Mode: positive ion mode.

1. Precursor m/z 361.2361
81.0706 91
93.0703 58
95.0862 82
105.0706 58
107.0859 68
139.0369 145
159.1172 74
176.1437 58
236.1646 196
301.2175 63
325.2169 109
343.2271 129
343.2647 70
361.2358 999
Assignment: Neutral losses: H2O to 343.2271. Small ions: 159.1172 C12H15+, 107.0859 C8H11+, 105.0706 C8H9+, 95.0862 C7H11+, 93.0703 C7H9+, 81.0706 C6H9+. Observed at 271 s.

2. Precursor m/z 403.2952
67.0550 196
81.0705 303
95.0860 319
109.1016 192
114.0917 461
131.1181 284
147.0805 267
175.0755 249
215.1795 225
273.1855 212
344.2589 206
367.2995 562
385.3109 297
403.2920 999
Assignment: Small ions: 131.1181 C6H15N2O+, 114.0917 C6H12NO+, 109.1016 C8H13+, 95.0860 C7H11+, 81.0705 C6H9+, 67.0550 C5H7+. Observed at 270 s.

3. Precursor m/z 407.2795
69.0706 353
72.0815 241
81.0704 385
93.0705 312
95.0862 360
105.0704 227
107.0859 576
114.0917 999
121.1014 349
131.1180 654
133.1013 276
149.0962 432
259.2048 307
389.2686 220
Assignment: Ion formula C24H39O5+; adduct and structure open. Observed at 271 s.
Peak formulas, by exact mass: 69.0706 C5H9+; 81.0704 C6H9+; 93.0705 C7H9+; 95.0862 C7H11+; 105.0704 C8H9+; 107.0859 C8H11+; 121.1014 C9H13+; 133.1013 C10H13+; 149.0962 C10H13O+; 389.2686 C24H37O4+ (loss of H2O)

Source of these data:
Organism or sample type: Homo sapiens
MS platform: Q Exactive
Study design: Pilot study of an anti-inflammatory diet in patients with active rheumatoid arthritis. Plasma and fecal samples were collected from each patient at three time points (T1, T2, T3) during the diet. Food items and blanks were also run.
Sample: extract: methanol-water (1:1); clinical group: rheumatoid arthritis; time: visit T1; treatment: anti-inflammatory diet; material: feces; method: C18 reverse phase, ESI positive, Q Exactive
Study: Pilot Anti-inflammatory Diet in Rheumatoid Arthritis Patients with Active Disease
